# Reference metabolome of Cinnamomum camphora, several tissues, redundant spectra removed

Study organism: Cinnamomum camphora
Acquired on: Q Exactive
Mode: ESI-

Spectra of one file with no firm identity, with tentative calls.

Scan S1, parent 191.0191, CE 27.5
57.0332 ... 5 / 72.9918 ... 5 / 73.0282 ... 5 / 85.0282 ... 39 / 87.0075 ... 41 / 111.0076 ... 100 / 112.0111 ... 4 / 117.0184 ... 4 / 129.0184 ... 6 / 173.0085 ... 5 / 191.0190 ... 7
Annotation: Ion formula probably C6H7O7-. This spectrum alone may not be enough to confirm it.

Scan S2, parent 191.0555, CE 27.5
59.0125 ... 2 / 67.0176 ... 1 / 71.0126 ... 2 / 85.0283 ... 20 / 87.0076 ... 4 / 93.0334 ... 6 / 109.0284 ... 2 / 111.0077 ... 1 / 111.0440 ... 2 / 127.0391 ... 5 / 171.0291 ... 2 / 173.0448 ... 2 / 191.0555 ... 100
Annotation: Ion formula probably C7H11O6-. This spectrum alone may not be enough to confirm it.

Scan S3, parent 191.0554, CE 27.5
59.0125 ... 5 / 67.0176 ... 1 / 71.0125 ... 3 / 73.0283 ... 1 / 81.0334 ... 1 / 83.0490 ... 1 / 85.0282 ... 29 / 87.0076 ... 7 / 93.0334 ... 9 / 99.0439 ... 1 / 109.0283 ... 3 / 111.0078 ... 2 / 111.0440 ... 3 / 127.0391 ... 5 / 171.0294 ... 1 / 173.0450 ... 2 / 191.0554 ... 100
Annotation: Ion formula probably C7H11O6-. This spectrum alone may not be enough to confirm it.

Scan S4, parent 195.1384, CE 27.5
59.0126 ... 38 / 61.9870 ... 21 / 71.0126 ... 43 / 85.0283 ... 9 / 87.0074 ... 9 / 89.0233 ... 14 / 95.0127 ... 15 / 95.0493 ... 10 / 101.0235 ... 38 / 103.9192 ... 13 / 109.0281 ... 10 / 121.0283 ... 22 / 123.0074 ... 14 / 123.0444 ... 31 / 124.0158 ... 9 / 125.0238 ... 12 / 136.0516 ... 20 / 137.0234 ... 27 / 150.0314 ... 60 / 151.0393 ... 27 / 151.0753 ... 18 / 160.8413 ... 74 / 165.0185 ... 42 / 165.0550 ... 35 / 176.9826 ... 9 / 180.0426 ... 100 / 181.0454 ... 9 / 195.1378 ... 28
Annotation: Ion formula probably C12H19O2-. This spectrum alone may not be enough to confirm it. Much of the strong signal is not assigned to this ion.

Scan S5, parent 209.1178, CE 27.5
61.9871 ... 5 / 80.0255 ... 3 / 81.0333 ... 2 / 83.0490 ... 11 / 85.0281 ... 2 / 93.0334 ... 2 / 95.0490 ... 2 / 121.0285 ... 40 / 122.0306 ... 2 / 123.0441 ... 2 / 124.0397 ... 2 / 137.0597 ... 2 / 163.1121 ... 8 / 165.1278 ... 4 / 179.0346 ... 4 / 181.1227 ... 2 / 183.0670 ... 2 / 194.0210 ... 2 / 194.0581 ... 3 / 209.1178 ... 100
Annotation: Precursor loses CH2O2 to 163.1121. Formula: undetermined. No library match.

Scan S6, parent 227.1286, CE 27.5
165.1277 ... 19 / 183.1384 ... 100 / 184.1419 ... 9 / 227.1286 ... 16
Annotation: Tentatively the lipid FA 12:2;O2 (C12H20O4, [M-H]-). (p = 0.56).
Annotated peaks: 227.1286 C12H19O4- precursor; 183.1384 C11H19O2- loss of CO2; 165.1277 C11H17O- loss of CH2O3

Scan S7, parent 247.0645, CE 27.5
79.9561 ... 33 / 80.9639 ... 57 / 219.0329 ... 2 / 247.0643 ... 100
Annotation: The ion is C10H15O5S-.

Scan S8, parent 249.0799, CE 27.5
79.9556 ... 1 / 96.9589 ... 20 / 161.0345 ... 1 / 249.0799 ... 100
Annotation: Ion formula probably C10H17O5S-.

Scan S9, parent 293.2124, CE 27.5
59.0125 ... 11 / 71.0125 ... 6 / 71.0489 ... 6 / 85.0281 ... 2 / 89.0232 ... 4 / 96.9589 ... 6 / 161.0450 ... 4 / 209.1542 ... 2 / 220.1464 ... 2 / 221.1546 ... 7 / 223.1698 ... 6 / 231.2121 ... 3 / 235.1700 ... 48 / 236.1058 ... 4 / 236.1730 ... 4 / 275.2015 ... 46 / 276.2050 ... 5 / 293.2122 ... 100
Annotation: Precursor loses H2O to 275.2015. Ranked ion formulas (unconfirmed): C18H29O3- (score 0.90, explains 42%). If C18H29O3-: fragment formulas: 275.2015 C18H27O2-, 235.1700 C15H23O2-, 231.2121 C17H27-, 223.1698 C14H23O2-, 221.1546 C14H21O2-, 209.1542 C13H21O2-. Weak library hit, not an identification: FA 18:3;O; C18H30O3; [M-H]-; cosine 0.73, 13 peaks.

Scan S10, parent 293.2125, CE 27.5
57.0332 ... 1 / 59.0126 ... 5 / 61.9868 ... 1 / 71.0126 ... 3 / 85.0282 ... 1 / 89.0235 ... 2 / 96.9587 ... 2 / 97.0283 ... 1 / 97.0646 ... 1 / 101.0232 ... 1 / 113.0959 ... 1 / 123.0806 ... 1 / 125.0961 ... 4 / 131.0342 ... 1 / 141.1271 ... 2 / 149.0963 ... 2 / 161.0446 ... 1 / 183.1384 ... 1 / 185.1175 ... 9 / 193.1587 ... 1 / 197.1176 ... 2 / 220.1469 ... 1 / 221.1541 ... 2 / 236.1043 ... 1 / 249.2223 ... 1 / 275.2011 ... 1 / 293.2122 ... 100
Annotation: The ion is C18H29O3-.

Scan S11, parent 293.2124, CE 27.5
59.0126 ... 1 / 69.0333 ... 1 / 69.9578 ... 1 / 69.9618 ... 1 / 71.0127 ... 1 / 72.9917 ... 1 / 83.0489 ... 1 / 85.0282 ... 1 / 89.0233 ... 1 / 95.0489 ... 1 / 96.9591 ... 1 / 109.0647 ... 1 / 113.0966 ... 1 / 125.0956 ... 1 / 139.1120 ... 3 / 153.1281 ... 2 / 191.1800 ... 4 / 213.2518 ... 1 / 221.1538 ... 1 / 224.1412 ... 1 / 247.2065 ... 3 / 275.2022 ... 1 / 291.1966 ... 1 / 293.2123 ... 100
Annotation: Precursor loses H2O to 275.2022, CH2O2 to 247.2065. By mass alone: 153.1281 C10H17O-. Formula: undetermined. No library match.

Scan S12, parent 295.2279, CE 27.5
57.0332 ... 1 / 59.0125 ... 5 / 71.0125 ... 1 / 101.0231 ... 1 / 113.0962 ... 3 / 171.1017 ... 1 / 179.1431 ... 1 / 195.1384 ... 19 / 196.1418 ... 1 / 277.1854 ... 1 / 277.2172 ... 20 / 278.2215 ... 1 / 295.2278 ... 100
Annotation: Ion formula probably C18H31O3-. This spectrum alone may not be enough to confirm it. (p = 0.71).
Annotated peaks: 295.2278 C18H31O3- precursor; 277.2172 C18H29O2- loss of H2O; 195.1384 C12H19O2-

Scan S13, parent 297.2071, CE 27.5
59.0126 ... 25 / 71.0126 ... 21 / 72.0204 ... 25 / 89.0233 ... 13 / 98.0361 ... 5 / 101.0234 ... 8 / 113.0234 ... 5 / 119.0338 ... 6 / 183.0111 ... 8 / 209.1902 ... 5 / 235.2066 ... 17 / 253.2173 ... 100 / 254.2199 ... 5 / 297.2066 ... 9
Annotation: Precursor loses CO2 to 253.2173. Ranked ion formulas (unconfirmed): C17H29O4- (score 0.38, explains 23%). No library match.

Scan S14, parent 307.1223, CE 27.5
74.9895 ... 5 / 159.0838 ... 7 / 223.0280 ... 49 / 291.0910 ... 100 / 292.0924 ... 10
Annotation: Ranked ion formulas (unconfirmed): C13H23O6S- (score 0.11, explains 48%). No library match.

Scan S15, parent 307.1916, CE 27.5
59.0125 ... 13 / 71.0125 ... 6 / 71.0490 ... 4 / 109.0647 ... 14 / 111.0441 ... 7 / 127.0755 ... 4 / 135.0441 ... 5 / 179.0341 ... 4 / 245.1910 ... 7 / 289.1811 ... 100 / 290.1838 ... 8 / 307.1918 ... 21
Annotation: Precursor loses H2O to 289.1811. Ranked ion formulas (unconfirmed): C18H27O4- (score 0.92, explains 25%). If C18H27O4-: main product ions: 289.1811 C18H25O3-, 245.1910 C17H25O-. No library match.

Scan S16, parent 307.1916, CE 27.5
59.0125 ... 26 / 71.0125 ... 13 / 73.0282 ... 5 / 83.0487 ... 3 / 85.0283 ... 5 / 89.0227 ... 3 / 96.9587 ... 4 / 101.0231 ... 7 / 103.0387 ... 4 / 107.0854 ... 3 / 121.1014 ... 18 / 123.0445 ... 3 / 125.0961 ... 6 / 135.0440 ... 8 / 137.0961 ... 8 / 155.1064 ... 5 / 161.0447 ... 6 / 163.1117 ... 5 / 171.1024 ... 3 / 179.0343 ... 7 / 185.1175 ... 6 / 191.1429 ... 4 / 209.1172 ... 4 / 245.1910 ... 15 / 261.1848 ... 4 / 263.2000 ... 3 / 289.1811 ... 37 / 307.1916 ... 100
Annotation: The ion is C18H27O4-.

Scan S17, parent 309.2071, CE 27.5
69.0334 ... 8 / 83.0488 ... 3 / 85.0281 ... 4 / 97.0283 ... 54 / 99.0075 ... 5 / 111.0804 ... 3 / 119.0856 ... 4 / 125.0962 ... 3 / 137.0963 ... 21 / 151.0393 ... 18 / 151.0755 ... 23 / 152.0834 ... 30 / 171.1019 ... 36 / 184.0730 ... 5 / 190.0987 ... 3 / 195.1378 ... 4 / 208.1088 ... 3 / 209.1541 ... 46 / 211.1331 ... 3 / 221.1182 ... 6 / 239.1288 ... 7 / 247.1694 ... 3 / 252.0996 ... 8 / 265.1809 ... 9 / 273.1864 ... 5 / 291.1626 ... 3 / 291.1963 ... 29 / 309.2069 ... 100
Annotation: Precursor loses H2O to 291.1963. Formula: undetermined. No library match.

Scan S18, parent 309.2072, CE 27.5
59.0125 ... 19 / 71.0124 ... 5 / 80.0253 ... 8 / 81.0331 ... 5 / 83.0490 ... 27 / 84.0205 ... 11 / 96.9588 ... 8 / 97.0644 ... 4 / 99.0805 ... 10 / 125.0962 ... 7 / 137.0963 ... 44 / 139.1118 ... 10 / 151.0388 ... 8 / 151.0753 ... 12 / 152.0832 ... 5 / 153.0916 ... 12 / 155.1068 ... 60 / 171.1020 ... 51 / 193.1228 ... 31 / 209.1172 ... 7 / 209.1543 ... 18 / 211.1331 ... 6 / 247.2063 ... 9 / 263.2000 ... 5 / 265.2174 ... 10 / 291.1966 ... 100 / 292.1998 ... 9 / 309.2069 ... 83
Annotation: Precursor loses H2O to 291.1966, CO2 to 265.2174. By mass alone: 80.0253 C3H2N3-. Formula: undetermined. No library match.

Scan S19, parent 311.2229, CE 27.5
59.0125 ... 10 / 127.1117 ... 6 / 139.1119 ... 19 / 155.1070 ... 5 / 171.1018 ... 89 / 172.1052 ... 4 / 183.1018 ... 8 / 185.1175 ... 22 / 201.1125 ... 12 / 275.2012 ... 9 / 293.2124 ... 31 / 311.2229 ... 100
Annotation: Ion formula probably C18H31O4-. This spectrum alone may not be enough to confirm it. (p = 0.70).
Annotated peaks: 311.2229 C18H31O4- precursor; 293.2124 C18H29O3- loss of H2O; 275.2012 C18H27O2- loss of 2 H2O; 201.1125 C10H17O4-; 171.1018 C9H15O3-; 155.1070 C9H15O2-
